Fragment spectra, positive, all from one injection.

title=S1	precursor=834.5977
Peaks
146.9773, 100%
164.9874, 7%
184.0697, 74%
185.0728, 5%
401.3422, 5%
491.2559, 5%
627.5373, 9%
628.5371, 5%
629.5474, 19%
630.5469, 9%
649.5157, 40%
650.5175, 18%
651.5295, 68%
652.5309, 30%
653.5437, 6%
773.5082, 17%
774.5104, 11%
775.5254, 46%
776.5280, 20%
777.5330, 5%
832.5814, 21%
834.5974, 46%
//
The ion is C48H85NO8P+. Likely class: Glycerophospholipids. This scan alone may not settle the call. Estimated probability 0.94. Eluted at 8.0 min.
Annotated peaks: 401.3422 C27H45O2+; 491.2559 C27H40O6P+; 627.5373 C41H71O4+; 628.5371 C37H75NO4P+; 629.5474 C41H73O4+; 630.5469 C40H72NO4+; 775.5254 C45H76O8P+ (C3H9N lost); 834.5974 precursor

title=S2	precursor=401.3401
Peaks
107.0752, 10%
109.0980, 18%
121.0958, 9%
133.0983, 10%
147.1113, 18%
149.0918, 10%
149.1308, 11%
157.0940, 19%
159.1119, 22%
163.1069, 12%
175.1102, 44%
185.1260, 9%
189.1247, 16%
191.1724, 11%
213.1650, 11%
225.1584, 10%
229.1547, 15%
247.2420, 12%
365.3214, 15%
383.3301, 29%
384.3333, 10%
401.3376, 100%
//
The ion is C27H45O2+. This scan alone may not settle the call. Eluted at 8.0 min.

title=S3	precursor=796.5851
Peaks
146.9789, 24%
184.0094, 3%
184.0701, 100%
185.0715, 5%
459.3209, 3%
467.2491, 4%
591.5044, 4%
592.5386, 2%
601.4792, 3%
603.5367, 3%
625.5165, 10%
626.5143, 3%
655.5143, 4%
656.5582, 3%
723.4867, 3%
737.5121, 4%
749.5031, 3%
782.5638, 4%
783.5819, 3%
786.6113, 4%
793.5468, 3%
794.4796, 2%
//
The ion is C45H83NO8P+. Eluted at 8.0 min.

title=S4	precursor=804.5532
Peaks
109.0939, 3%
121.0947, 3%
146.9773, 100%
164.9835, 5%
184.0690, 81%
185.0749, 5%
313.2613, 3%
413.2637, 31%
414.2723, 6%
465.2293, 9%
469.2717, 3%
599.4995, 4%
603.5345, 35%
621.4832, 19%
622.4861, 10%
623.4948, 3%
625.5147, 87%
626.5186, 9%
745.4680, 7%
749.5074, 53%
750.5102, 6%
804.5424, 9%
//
Best ion formula, uncertain: C46H79NO8P+. This scan alone may not settle the call. Eluted at 8.4 min.

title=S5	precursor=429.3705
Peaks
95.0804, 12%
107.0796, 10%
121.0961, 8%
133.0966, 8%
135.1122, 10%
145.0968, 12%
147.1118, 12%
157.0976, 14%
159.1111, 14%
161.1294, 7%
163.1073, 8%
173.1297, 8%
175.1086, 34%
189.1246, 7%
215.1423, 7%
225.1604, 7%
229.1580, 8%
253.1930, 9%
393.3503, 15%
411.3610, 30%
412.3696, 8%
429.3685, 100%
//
The ion is C29H49O2+. This scan alone may not settle the call. Eluted at 8.4 min.

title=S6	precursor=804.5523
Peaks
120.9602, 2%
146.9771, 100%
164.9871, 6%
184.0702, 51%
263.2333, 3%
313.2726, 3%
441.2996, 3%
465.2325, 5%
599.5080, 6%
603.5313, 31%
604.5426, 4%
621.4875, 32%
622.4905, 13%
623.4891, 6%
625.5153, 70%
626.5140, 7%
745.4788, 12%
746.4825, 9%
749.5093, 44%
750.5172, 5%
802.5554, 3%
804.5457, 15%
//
The ion is C46H79NO8P+. This scan alone may not settle the call. Eluted at 8.5 min.

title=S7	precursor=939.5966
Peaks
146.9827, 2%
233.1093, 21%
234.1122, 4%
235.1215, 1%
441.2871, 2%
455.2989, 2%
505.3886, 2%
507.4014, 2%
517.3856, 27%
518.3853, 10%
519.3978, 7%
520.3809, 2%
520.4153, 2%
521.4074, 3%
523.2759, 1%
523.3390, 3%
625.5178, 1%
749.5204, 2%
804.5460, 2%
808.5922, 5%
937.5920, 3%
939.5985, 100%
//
A weak lead: PI 40:3, C49H89O13P, [M+Na]+. This scan alone may not settle the call. Estimated probability 0.69. Eluted at 8.6 min.

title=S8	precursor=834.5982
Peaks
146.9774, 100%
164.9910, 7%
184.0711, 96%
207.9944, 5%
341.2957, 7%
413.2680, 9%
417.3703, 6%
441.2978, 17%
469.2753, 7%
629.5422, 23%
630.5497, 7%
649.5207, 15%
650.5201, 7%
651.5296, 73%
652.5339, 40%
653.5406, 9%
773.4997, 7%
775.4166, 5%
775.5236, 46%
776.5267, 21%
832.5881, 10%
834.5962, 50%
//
Best ion formula, uncertain: C48H85NO8P+. This scan alone may not settle the call. Estimated probability 0.75. Eluted at 8.6 min.
Annotated peaks: 417.3703 C28H49O2+; 775.5236 C45H76O8P+ (C3H9N lost); 834.5962 precursor

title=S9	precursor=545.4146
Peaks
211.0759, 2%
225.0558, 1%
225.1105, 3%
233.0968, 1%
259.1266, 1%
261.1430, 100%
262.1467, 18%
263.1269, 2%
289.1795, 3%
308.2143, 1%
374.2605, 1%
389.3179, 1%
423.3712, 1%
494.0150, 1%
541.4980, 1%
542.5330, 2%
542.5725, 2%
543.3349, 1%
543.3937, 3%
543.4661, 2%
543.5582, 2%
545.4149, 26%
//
Best ion formula, uncertain: C32H58NaO5+. This scan alone may not settle the call. Much of the strong signal is not assigned to this ion. Eluted at 8.7 min.

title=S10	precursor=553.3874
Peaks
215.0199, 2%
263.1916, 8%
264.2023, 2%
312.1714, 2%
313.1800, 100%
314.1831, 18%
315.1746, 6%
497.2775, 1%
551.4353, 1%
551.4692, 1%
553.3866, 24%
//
C30H58NaO5S+; most likely C30H58O5S as [M+Na]+. No structure assigned. Estimated probability 0.71. Eluted at 8.8 min.
Chance of each structure for C30H58O5S [M+Na]+: Didodecyl 3,3'-sulphinylbispropionate, CCCCCCCCCCCCOC(=O)CC[S+]([O-])CCC(=O)OCCCCCCCCCCCC: 0.37; something else: 0.63

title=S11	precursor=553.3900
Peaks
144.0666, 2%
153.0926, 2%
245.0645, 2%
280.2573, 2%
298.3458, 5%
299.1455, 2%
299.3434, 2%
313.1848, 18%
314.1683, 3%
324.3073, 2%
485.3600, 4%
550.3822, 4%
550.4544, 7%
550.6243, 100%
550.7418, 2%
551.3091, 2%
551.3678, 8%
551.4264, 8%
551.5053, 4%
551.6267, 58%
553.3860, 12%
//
Best ion formula, uncertain: C30H58NaO5S+. This scan alone may not settle the call. Much of the strong signal is not assigned to this ion. Eluted at 8.9 min.

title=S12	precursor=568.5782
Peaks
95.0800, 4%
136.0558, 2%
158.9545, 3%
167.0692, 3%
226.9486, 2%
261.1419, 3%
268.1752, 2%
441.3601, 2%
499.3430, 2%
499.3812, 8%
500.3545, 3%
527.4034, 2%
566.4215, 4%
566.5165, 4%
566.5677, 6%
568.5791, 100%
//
Likely inorganic or metal-containing ion. This scan alone may not settle the call. Estimated probability 0.78. Eluted at 9.0 min.

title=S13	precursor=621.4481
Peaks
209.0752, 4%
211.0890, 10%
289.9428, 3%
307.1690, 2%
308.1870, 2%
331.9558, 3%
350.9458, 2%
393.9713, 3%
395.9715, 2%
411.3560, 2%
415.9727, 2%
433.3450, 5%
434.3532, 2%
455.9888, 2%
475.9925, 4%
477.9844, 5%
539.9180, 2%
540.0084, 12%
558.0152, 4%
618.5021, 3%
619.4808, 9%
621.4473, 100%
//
Best ion formula, uncertain: C38H62NaO5+. This ion alone may not settle the call. Eluted at 9.1 min.

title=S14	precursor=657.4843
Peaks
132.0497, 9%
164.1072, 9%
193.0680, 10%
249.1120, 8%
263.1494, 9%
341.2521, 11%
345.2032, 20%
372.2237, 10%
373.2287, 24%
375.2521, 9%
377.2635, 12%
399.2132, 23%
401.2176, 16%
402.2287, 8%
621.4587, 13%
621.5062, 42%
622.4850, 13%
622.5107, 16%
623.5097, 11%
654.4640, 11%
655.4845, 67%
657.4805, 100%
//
Best ion formula, uncertain: C39H68NaO6+. What was isolated is the M+2 isotope of that ion. Eluted at 9.2 min.

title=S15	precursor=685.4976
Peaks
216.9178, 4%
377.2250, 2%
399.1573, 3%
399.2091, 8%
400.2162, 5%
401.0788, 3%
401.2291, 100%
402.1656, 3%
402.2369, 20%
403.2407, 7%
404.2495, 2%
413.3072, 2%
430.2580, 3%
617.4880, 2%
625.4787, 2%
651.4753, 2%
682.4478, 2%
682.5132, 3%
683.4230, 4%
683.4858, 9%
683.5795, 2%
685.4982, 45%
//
Best ion formula, uncertain: C40H70NaO7+. Estimated probability 0.64. Eluted at 9.3 min.
Annotated peaks: 401.2291 C22H34NaO5+; 685.4982 precursor

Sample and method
Source given for the study: animalia
Instrument: maXis
Preparation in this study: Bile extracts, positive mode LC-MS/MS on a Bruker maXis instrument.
Material: bile
Method: positive mode LC-MS/MS, maXis
Title: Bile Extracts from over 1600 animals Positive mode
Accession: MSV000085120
